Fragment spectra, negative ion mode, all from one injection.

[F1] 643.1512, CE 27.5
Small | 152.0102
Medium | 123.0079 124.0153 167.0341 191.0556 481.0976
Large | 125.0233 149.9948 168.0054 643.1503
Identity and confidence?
Mass differences fit C6H10O5 to 481.0976.

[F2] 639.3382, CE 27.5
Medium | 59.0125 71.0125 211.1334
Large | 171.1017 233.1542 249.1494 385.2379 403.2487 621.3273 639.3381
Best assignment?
Best ion formula, uncertain: C33H51O12-. Estimated probability 0.63.
Annotated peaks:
211.1334 C12H19O3-
233.1542 C15H21O2-
249.1494 C15H21O3-
385.2379 C24H33O4-
403.2487 C24H35O5-
621.3273 C33H49O11- (loss of H2O)
639.3381 C33H51O12- precursor

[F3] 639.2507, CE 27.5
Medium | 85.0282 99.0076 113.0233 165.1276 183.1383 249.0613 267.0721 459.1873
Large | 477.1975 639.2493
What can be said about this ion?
Mass differences fit C6H10O5 to 477.1975, C6H12O6 to 459.1873.

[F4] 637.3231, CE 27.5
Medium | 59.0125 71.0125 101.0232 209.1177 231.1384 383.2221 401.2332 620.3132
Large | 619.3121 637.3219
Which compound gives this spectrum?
Best ion formula, uncertain: C33H49O12-. Estimated probability 0.56.
Annotated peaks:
209.1177 C12H17O3-
231.1384 C15H19O2-
383.2221 C24H31O4-
401.2332 C24H33O5-
619.3121 C33H47O11- (loss of H2O)
637.3219 C33H49O12- precursor

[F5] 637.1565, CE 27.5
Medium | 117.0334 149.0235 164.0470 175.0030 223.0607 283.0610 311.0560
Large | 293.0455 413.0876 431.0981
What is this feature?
Tentatively COc1cc(C=CC(=O)OC2C(c3c(O)cc4oc(-c5ccc(O)cc5)cc(=O)c4c3O)OC(CO)C(O)C2O)cc(OC)c1O or a related isomer (C32H30O14, [M-H]-). Class: Flavonoids. Estimated probability 0.52.
Possible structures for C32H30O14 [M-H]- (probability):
COc1cc(C=CC(=O)OC2C(c3c(O)cc4oc(-c5ccc(O)cc5)cc(=O)c4c3O)OC(CO)C(O)C2O)cc(OC)c1O (0.15)
COc1cc(C=CC(=O)OC2C(c3c(O)cc(O)c4c(=O)cc(-c5ccc(O)cc5)oc34)OC(CO)C(O)C2O)cc(OC)c1O (in silico) (0.06)
not listed (0.79)
Annotated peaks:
223.0607 C11H11O5-
283.0610 C16H11O5-
293.0455 C17H9O5-
311.0560 C17H11O6-
413.0876 C21H17O9-
431.0981 C21H19O10-

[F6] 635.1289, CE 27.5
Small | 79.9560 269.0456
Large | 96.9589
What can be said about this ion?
Likely inorganic or metal-containing ion. Estimated probability 0.80.

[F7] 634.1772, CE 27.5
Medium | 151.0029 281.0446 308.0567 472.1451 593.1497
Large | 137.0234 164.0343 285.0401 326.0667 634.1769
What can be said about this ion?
Best ion formula, uncertain: C29H32NO15-. Estimated probability 0.63.
Annotated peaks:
285.0401 C15H9O6-
308.0567 C17H10NO5-
326.0667 C17H12NO6-
472.1451 C20H26NO12-
634.1769 C29H32NO15- precursor

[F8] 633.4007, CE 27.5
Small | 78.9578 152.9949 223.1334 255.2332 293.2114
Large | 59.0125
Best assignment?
Best ion formula, uncertain: C36H57O9-.

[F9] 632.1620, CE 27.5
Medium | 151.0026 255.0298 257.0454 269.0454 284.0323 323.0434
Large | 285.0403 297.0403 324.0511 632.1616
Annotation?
Ion C29H30NO15-, likely [M-H]- of C29H31NO15; structure open. Estimated probability 0.84.
Annotated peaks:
257.0454 C14H9O5-
269.0454 C15H9O5-
284.0323 C15H8O6-•
285.0403 C15H9O6-
297.0403 C16H9O6-
323.0434 C17H9NO6-•
324.0511 C17H10NO6-
632.1616 C29H30NO15- precursor

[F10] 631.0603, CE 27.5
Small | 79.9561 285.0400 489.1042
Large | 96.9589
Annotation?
Likely inorganic or metal-containing ion. Estimated probability 0.80.

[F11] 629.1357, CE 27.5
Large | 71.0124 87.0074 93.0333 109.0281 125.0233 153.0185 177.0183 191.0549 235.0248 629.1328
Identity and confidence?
Ranked ion formulas (unconfirmed): C20H30N4O17P- 0.17.

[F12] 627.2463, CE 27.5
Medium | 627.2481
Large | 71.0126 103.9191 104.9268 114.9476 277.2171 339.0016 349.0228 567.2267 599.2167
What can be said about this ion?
Mass differences fit C2H4 to 599.2167, C2H4O2 to 567.2267.

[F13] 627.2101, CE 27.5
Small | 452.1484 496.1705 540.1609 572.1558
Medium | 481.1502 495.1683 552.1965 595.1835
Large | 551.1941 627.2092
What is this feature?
Mass differences fit CH4O to 595.1835, C5H8O4 to 495.1683.

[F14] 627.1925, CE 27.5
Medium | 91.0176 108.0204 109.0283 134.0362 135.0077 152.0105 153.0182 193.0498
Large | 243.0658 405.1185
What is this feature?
By mass alone: 108.0204 C4H2N3O-.

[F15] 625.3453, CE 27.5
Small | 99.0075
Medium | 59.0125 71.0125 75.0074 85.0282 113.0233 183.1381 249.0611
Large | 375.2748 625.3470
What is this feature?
Ranked ion formulas (unconfirmed): C30H49N4O10- 0.12.

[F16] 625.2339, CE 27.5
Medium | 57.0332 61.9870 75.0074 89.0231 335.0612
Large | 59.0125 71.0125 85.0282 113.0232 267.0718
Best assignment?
Ranked ion formulas (unconfirmed): C20H42N4O16P- 0.17.

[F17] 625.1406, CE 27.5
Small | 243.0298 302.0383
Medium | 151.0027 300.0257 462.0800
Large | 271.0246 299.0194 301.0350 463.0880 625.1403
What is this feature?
Tentatively q-Gal-glu, O=c1c(OC2OC(CO)C(O)C(O)C2O)c(-c2ccc(O)c(O)c2)oc2cc(OC3OC(CO)C(O)C(O)C3O)cc(O)c12 or a related isomer (C27H30O17, [M-H]-). Class: Flavonoids. Estimated probability 0.65.
Possible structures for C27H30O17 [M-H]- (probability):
q-Gal-glu, O=c1c(OC2OC(CO)C(O)C(O)C2O)c(-c2ccc(O)c(O)c2)oc2cc(OC3OC(CO)C(O)C(O)C3O)cc(O)c12 (0.65)
COC1OC(Oc2cc(O)c3c(=O)c(OC4OC(CO)C(O)C(O)C4O)c(-c4ccc(O)c(O)c4)oc3c2)C(O)C(O)C1O (0.04)
not listed (0.31)
Annotated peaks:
243.0298 C13H7O5-
301.0350 C15H9O7-
462.0800 C21H18O12-•
463.0880 C21H19O12-
625.1403 C27H29O17- precursor

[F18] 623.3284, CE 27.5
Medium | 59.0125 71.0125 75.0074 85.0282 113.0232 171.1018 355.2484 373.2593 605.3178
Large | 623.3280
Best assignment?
Mass differences fit H2O to 605.3178. Ranked ion formulas (unconfirmed): C30H47N4O10- 0.09.

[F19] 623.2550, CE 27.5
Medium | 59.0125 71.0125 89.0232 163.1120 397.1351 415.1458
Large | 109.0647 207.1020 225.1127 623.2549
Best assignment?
Best ion formula, uncertain: C27H43O16-. Estimated probability 0.81.
Annotated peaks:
163.1120 C11H15O-
207.1020 C12H15O3-
225.1127 C12H17O4-
397.1351 C15H25O12-
415.1458 C15H27O13-
623.2549 C27H43O16- precursor

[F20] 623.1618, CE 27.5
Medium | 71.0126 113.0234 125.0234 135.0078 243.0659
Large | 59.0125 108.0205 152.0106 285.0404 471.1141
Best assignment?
By mass alone: 108.0205 C4H2N3O-.

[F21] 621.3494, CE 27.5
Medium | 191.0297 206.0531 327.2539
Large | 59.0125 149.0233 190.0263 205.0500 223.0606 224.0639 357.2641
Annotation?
Best ion formula, uncertain: C30H53O13-.

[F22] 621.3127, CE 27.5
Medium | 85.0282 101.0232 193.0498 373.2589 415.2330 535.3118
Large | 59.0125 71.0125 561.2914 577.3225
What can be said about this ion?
Mass differences fit CO2 to 577.3225, C2H4O2 to 561.2914, C3H2O3 to 535.3118.

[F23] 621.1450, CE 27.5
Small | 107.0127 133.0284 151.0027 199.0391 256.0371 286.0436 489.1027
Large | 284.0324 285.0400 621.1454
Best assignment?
Ion C28H29O16-, likely [M-H]- of C28H30O16; structure open. Class: Flavonoids. Estimated probability 0.83.
Possible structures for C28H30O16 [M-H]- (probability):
CC(=O)OC1C(OCC2OC(Oc3c(-c4ccc(O)cc4)oc4cc(O)cc(O)c4c3=O)C(O)C(O)C2O)OCC(O)C1O (0.04)
CC(=O)OC1C(O)COC(OCC2OC(Oc3c(-c4ccc(O)cc4)oc4cc(O)cc(O)c4c3=O)C(O)C(O)C2O)C1O (0.04)
CC(=O)OCC1OC(Oc2cc(O)c3c(=O)cc(-c4ccc(O)c(O)c4)oc3c2)C(OC2OCC(O)(CO)C2O)C(O)C1O (0.03)
not listed (0.89)
Annotated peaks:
284.0324 C15H8O6-•
285.0400 C15H9O6-
621.1454 C28H29O16- precursor

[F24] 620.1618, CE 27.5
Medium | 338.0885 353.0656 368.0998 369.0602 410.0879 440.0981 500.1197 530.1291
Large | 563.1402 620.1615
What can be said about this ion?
Mass differences fit C6H12O6 to 440.0981.

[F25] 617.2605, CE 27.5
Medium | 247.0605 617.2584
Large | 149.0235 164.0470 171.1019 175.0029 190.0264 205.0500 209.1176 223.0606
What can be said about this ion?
No annotation.

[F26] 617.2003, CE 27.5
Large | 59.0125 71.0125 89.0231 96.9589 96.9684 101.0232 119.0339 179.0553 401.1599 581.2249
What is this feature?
Mass differences fit HCl to 581.2249.

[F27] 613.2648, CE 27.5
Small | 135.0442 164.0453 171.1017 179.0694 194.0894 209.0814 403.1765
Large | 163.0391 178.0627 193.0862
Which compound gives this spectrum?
Unknown.

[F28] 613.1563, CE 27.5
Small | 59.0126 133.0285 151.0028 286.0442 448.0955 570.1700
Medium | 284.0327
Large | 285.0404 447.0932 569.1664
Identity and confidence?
Ion C30H29O14-, likely [M-H]- of C30H30O14; structure open. Class: Flavonoids. Estimated probability 0.81.
Annotated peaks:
284.0327 C15H8O6-•
285.0404 C15H9O6-
447.0932 C21H19O11-
569.1664 C29H29O12- (loss of CO2)

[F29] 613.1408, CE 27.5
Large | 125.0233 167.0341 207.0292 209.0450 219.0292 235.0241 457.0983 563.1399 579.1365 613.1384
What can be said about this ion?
Unknown.

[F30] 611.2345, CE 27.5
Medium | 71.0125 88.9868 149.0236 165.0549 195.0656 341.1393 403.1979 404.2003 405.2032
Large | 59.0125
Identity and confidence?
Not annotated.

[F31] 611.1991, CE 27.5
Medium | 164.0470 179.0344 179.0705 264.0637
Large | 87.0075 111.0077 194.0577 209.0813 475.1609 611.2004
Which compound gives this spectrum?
Ranked ion formulas (unconfirmed): C29H31N4O11- 0.14.

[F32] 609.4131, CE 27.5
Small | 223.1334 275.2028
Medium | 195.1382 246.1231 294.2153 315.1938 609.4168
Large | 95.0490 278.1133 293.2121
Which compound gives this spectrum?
No confident match or formula.

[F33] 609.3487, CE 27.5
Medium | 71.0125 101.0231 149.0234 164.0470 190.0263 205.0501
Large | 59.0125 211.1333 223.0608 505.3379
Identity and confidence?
Best ion formula, uncertain: C29H53O13-. This spectrum alone may not be enough to confirm it. Estimated probability 0.60.
Annotated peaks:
190.0263 C10H6O4-•
205.0501 C11H9O4-
211.1333 C12H19O3-
223.0608 C11H11O5-
505.3379 C26H49O9-

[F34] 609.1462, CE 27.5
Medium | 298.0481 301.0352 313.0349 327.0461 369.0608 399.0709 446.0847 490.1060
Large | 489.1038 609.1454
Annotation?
Tentatively Luteolin 6-C-glucoside 8-C-arabinoside, O=c1cc(-c2ccc(O)c(O)c2)oc2c(C3OC(CO)C(O)C(O)C3O)c(O)c(C3OC(CO)C(O)C(O)C3O)c(O)c12 or a related isomer (C27H30O16, [M-H]-). Estimated probability 0.51.
Annotated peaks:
298.0481 C16H10O6-•
301.0352 C15H9O7-
313.0349 C16H9O7-
369.0608 C19H13O8-
446.0847 C21H18O11-•
489.1038 C23H21O12-
609.1454 C27H29O16- precursor

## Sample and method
Species named by the depositors: Wisteria sinensis
Mass spectrometer: Q Exactive
Data set: Reference metabolome of Wisteria sinensis, several tissues, redundant spectra removed
